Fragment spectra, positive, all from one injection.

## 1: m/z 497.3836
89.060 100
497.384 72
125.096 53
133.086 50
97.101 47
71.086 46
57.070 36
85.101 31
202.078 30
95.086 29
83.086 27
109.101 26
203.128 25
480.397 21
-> Tentative composition C29H53O6+. A better scan would help confirm this. tR 11.3 min.
Annotated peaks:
- m/z 497.384 C29H53O6+ precursor
- m/z 203.128 C10H19O4+
- m/z 109.101 C8H13+
- m/z 97.101 C7H13+
- m/z 95.086 C7H11+
- m/z 85.101 C6H13+
- m/z 83.086 C6H11+
- m/z 71.086 C5H11+
- m/z 57.070 C4H9+

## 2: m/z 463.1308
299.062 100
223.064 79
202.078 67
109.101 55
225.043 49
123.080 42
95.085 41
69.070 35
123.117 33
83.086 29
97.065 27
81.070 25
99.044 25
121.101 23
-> By mass alone: 109.101 C8H13+, 99.044 C5H7O2+, 97.065 C6H9O+, 95.085 C7H11+, 83.086 C6H11+, 81.070 C6H9+, 69.070 C5H9+. No confident formula. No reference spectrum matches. tR 10.7 min.

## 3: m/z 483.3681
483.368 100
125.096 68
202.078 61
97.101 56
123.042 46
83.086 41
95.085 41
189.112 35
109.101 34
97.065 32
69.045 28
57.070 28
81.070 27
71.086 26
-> By mass alone: 109.101 C8H13+, 97.101 C7H13+, 97.065 C6H9O+, 95.085 C7H11+, 83.086 C6H11+, 81.070 C6H9+, 71.086 C5H11+, 69.045 C3H5N2+, 57.070 C4H9+. No confident formula. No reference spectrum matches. tR 11.5 min.

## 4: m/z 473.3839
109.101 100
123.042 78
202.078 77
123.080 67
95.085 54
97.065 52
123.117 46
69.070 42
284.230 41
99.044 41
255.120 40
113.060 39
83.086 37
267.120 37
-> Tentative composition C27H53O6+. tR 10.8 min.
Annotated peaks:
- m/z 113.060 C6H9O2+
- m/z 109.101 C8H13+
- m/z 99.044 C5H7O2+
- m/z 97.065 C6H9O+
- m/z 95.085 C7H11+
- m/z 83.086 C6H11+
- m/z 69.070 C5H9+

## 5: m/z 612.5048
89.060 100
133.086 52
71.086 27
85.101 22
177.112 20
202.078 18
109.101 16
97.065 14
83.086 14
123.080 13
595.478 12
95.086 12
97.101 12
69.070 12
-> C32H70NO9+; most likely C32H66O9 as [M+NH4]+. No structure assigned. tR 12.0 min.
Ranked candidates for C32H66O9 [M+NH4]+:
- CCCCCCCCCCCCCCCCOCCOCCOCCOCCOCCOCCOCCOCCO (0.48)
- CCCCCCCCCCCCCCCCC(O)COCCOCCOCCOCCOCCOCCOCCO (0.04)
- none of these (0.48)
Annotated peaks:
- m/z 595.478 C32H67O9+
- m/z 109.101 C8H13+
- m/z 97.101 C7H13+
- m/z 97.065 C6H9O+
- m/z 95.086 C7H11+
- m/z 85.101 C6H13+
- m/z 83.086 C6H11+
- m/z 71.086 C5H11+
- m/z 69.070 C5H9+

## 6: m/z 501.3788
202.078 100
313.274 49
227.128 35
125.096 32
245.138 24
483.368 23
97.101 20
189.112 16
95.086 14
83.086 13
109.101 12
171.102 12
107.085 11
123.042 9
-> Ion formula C28H53O7+; adduct and structure open. Likely class: Glycerolipids. tR 10.7 min.
Annotated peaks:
- m/z 483.368 C28H51O6+
- m/z 313.274 C19H37O3+
- m/z 245.138 C12H21O5+
- m/z 227.128 C12H19O4+
- m/z 189.112 C9H17O4+
- m/z 171.102 C9H15O3+
- m/z 109.101 C8H13+
- m/z 107.085 C8H11+
- m/z 97.101 C7H13+
- m/z 95.086 C7H11+
- m/z 83.086 C6H11+

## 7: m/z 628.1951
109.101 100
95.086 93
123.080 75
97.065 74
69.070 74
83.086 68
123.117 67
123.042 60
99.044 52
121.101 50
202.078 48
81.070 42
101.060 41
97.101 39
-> Reads as siloxane background ion. A better scan would help confirm this. tR 11.6 min.

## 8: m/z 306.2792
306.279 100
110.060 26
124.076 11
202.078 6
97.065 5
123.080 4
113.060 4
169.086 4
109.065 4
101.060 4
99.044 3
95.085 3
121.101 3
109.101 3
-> [M+H]+ of C20H35NO; probably 4-(tetradecylamino)phenol, CCCCCCCCCCCCCCNc1ccc(O)cc1 or a near isomer. tR 11.6 min.
Ranked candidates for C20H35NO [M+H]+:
- 4-(tetradecylamino)phenol, CCCCCCCCCCCCCCNc1ccc(O)cc1 (0.20)
- 4-(12-methyltridecylamino)phenol, CC(C)CCCCCCCCCCCNc1ccc(O)cc1 (0.05)
- CCCCCCCCCCCCCNc1ccc(OC)cc1 (0.03)
- none of these (0.72)
Annotated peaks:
- m/z 306.279 C20H36NO+ precursor
- m/z 124.076 C7H10NO+
- m/z 110.060 C6H8NO+
- m/z 109.101 C8H13+
- m/z 109.065 C7H9O+
- m/z 97.065 C6H9O+
- m/z 95.085 C7H11+

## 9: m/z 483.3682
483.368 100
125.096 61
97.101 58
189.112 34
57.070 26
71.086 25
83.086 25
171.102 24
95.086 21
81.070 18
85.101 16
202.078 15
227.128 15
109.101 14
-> Ranked ion formulas (unconfirmed): C28H51O6+ 0.88. If right, neutral C28H50O6, [M+H]+. If C28H51O6+: assigned ions: 227.128 C12H19O4+, 189.112 C9H17O4+, 171.102 C9H15O3+, 109.101 C8H13+, 97.101 C7H13+, 95.086 C7H11+, 85.101 C6H13+, 83.086 C6H11+, 81.070 C6H9+, 71.086 C5H11+, 57.070 C4H9+. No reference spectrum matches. tR 10.7 min.

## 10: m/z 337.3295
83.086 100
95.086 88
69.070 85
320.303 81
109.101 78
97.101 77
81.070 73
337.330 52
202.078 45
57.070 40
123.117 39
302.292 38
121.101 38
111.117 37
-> Tentative composition C22H42NO+. What was isolated is the M+1 isotope of that ion. tR 11.3 min.

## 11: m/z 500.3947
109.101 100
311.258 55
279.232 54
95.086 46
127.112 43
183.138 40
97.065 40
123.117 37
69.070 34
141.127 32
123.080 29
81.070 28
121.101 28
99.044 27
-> C28H54NO6+; most likely C28H50O6 as [M+NH4]+. No structure assigned. tR 11.2 min.
Annotated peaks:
- m/z 311.258 C19H35O3+
- m/z 279.232 C18H31O2+
- m/z 183.138 C11H19O2+
- m/z 141.127 C9H17O+
- m/z 127.112 C8H15O+
- m/z 109.101 C8H13+
- m/z 99.044 C5H7O2+
- m/z 97.065 C6H9O+
- m/z 95.086 C7H11+
- m/z 81.070 C6H9+
- m/z 69.070 C5H9+

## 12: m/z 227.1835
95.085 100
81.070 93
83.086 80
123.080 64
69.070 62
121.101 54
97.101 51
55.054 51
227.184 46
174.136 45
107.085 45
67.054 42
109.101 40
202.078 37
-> Ion formula C13H24NO2+; adduct and structure open. What was isolated is the M+1 isotope of that ion. tR 11.4 min.

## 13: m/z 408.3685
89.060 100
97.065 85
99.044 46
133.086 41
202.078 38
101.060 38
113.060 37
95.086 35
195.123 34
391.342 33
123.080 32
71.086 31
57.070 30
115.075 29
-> [M+NH4]+ of C22H46O5; a weak lead is 2-[2-[2-(2-tetradecoxyethoxy)ethoxy]ethoxy]ethanol, CCCCCCCCCCCCCCOCCOCCOCCOCCO or something close to it. tR 11.4 min.
Ranked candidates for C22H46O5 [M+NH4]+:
- 2-[2-[2-(2-tetradecoxyethoxy)ethoxy]ethoxy]ethanol, CCCCCCCCCCCCCCOCCOCCOCCOCCO (0.42)
- none of these (0.58)
Annotated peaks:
- m/z 391.342 C22H47O5+
- m/z 195.123 C8H19O5+
- m/z 115.075 C6H11O2+
- m/z 113.060 C6H9O2+
- m/z 101.060 C5H9O2+
- m/z 99.044 C5H7O2+
- m/z 97.065 C6H9O+
- m/z 95.086 C7H11+
- m/z 71.086 C5H11+
- m/z 57.070 C4H9+

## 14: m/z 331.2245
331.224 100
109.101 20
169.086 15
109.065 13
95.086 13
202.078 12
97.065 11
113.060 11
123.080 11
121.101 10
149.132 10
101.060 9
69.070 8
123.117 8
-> Tentative composition C19H32NaO3+. This ion alone may not settle the call. tR 10.9 min.
Annotated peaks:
- m/z 331.224 C19H32NaO3+ precursor
- m/z 169.086 C9H13O3+
- m/z 149.132 C11H17+
- m/z 113.060 C6H9O2+
- m/z 109.101 C8H13+
- m/z 109.065 C7H9O+
- m/z 101.060 C5H9O2+
- m/z 97.065 C6H9O+
- m/z 95.086 C7H11+
- m/z 69.070 C5H9+

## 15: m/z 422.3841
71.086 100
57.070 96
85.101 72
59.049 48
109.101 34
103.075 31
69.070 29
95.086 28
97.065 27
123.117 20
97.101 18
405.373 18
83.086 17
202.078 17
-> Tentative composition C23H52NO5+. tR 11.6 min.
Annotated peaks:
- m/z 109.101 C8H13+
- m/z 103.075 C5H11O2+
- m/z 97.101 C7H13+
- m/z 97.065 C6H9O+
- m/z 95.086 C7H11+
- m/z 85.101 C6H13+
- m/z 83.086 C6H11+
- m/z 71.086 C5H11+
- m/z 69.070 C5H9+
- m/z 59.049 C3H7O+
- m/z 57.070 C4H9+

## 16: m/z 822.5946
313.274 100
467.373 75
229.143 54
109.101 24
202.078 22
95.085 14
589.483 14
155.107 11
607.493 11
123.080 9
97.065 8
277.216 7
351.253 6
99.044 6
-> C43H84NO13+; most likely C43H80O13 as [M+NH4]+. No structure assigned. tR 11.2 min.
Annotated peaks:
- m/z 467.373 C28H51O5+
- m/z 351.253 C21H35O4+
- m/z 313.274 C19H37O3+
- m/z 277.216 C18H29O2+
- m/z 229.143 C12H21O4+
- m/z 155.107 C9H15O2+
- m/z 109.101 C8H13+
- m/z 99.044 C5H7O2+
- m/z 97.065 C6H9O+
- m/z 95.085 C7H11+

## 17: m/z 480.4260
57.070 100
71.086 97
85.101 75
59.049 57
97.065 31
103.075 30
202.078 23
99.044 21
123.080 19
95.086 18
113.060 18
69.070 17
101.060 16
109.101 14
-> Tentative composition C26H58NO6+. tR 11.9 min.
Annotated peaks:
- m/z 113.060 C6H9O2+
- m/z 109.101 C8H13+
- m/z 103.075 C5H11O2+
- m/z 101.060 C5H9O2+
- m/z 99.044 C5H7O2+
- m/z 97.065 C6H9O+
- m/z 95.086 C7H11+
- m/z 85.101 C6H13+
- m/z 71.086 C5H11+
- m/z 69.070 C5H9+
- m/z 59.049 C3H7O+
- m/z 57.070 C4H9+

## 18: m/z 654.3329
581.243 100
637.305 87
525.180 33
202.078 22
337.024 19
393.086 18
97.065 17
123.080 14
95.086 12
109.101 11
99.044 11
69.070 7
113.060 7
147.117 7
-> Tentative composition C33H54NO8P2+. tR 11.0 min.
Annotated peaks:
- m/z 637.305 C33H51O8P2+
- m/z 581.243 C29H43O8P2+
- m/z 525.180 C25H35O8P2+
- m/z 393.086 C15H23O8P2+
- m/z 337.024 C11H15O8P2+
- m/z 147.117 C11H15+
- m/z 113.060 C6H9O2+
- m/z 109.101 C8H13+
- m/z 99.044 C5H7O2+
- m/z 97.065 C6H9O+
- m/z 95.086 C7H11+
- m/z 69.070 C5H9+

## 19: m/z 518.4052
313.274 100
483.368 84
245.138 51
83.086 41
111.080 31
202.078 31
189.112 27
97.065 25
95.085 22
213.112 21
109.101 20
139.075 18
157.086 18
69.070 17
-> Tentative composition C28H56NO7+. tR 11.9 min.
Annotated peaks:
- m/z 483.368 C28H51O6+
- m/z 313.274 C19H37O3+
- m/z 245.138 C12H21O5+
- m/z 213.112 C11H17O4+
- m/z 189.112 C9H17O4+
- m/z 157.086 C8H13O3+
- m/z 139.075 C8H11O2+
- m/z 111.080 C7H11O+
- m/z 109.101 C8H13+
- m/z 97.065 C6H9O+
- m/z 95.085 C7H11+
- m/z 83.086 C6H11+
- m/z 69.070 C5H9+

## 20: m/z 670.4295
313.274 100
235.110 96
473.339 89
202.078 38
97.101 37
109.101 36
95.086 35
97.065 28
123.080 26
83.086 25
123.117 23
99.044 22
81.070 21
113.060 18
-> Ranked ion formulas (unconfirmed): C32H65NO11P+ 0.80. If C32H65NO11P+: main product ions: 473.339 C26H50O5P+, 313.274 C19H37O3+, 235.110 C10H20O4P+, 113.060 C6H9O2+, 109.101 C8H13+, 99.044 C5H7O2+, 97.101 C7H13+, 97.065 C6H9O+, 95.086 C7H11+, 83.086 C6H11+, 81.070 C6H9+. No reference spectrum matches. tR 11.6 min.

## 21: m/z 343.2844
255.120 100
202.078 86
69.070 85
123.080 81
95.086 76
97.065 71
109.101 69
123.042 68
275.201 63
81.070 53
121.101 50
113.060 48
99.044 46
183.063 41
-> C20H39O4+; most likely C20H38O4 as [M+H]+. No structure assigned. A better scan would help confirm this. tR 11.0 min.
Annotated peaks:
- m/z 113.060 C6H9O2+
- m/z 109.101 C8H13+
- m/z 99.044 C5H7O2+
- m/z 97.065 C6H9O+
- m/z 95.086 C7H11+
- m/z 81.070 C6H9+
- m/z 69.070 C5H9+

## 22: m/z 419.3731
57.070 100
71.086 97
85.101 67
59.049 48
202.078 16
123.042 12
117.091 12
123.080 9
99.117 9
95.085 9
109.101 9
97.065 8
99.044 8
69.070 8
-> Tentative composition C24H51O5+. tR 12.0 min.
Ranked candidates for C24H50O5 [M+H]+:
- CCCCCCCCCCCCOCC(C)OCC(C)OCC(C)OCC(C)O (0.21)
- 2-[2-[2-(2-dodecoxypropoxy)propoxy]propoxy]propan-1-ol, CCCCCCCCCCCCOC(C)COC(C)COC(C)COC(C)CO (0.05)
- none of these (0.74)
Annotated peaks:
- m/z 117.091 C6H13O2+
- m/z 109.101 C8H13+
- m/z 99.117 C7H15+
- m/z 99.044 C5H7O2+
- m/z 97.065 C6H9O+
- m/z 95.085 C7H11+
- m/z 85.101 C6H13+
- m/z 71.086 C5H11+
- m/z 69.070 C5H9+
- m/z 59.049 C3H7O+
- m/z 57.070 C4H9+

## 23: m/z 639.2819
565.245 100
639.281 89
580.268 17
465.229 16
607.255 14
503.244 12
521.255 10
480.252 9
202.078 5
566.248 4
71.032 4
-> Tentative composition C36H39N4O7+. tR 11.4 min.
Annotated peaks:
- m/z 639.281 C36H39N4O7+ precursor
- m/z 607.255 C35H35N4O6+
- m/z 565.245 C33H33N4O5+
- m/z 503.244 C32H31N4O2+
- m/z 465.229 C29H29N4O2+

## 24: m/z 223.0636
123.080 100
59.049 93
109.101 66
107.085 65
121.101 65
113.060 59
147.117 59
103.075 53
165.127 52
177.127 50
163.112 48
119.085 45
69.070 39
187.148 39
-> By mass alone: 119.085 C9H11+, 113.060 C6H9O2+, 107.085 C8H11+, 103.075 C5H11O2+, 69.070 C5H9+, 59.049 C3H7O+. No confident formula. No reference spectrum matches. tR 11.2 min.

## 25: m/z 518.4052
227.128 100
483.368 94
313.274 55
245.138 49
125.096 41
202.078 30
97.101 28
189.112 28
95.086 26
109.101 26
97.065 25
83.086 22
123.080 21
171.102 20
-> Tentative composition C28H56NO7+. tR 11.5 min.
Annotated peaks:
- m/z 483.368 C28H51O6+
- m/z 313.274 C19H37O3+
- m/z 245.138 C12H21O5+
- m/z 227.128 C12H19O4+
- m/z 189.112 C9H17O4+
- m/z 171.102 C9H15O3+
- m/z 109.101 C8H13+
- m/z 97.101 C7H13+
- m/z 97.065 C6H9O+
- m/z 95.086 C7H11+
- m/z 83.086 C6H11+

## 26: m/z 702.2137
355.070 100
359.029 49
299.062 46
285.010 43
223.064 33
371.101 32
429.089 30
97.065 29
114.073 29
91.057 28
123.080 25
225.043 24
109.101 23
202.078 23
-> By mass alone: 109.101 C8H13+, 97.065 C6H9O+. No confident formula. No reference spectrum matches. tR 12.2 min.

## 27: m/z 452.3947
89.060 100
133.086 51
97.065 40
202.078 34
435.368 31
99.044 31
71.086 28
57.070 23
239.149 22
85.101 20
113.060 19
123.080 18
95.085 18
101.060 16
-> Tentative composition C24H54NO6+. tR 11.4 min.
Ranked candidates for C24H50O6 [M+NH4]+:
- CCCCCCCCCCCCCCOCCOCCOCCOCCOCCO (0.20)
- none of these (0.80)
Annotated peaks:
- m/z 435.368 C24H51O6+
- m/z 239.149 C10H23O6+
- m/z 113.060 C6H9O2+
- m/z 101.060 C5H9O2+
- m/z 99.044 C5H7O2+
- m/z 97.065 C6H9O+
- m/z 95.085 C7H11+
- m/z 85.101 C6H13+
- m/z 71.086 C5H11+
- m/z 57.070 C4H9+

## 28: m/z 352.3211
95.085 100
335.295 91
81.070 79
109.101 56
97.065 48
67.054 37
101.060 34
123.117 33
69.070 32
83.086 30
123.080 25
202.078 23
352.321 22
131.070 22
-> C22H42NO2+; most likely C22H38O2 as [M+NH4]+. No structure assigned. Likely class: Fatty Acyls. tR 11.6 min.
Annotated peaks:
- m/z 352.321 C22H42NO2+ precursor
- m/z 335.295 C22H39O2+
- m/z 109.101 C8H13+
- m/z 101.060 C5H9O2+
- m/z 97.065 C6H9O+
- m/z 95.085 C7H11+
- m/z 83.086 C6H11+
- m/z 81.070 C6H9+
- m/z 69.070 C5H9+
- m/z 67.054 C5H7+

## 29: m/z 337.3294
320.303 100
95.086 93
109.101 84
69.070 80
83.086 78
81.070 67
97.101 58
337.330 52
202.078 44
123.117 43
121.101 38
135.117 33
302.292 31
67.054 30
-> Tentative composition C22H42NO+. What was isolated is the M+1 isotope of that ion. tR 11.9 min.

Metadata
Source given for the study: environmental samples
Study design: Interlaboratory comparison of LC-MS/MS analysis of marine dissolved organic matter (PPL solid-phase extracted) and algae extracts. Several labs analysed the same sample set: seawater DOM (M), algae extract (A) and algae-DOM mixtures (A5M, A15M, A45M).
Method: laboratory 19
Extract: PPL solid-phase extraction
Material: algae extract
Data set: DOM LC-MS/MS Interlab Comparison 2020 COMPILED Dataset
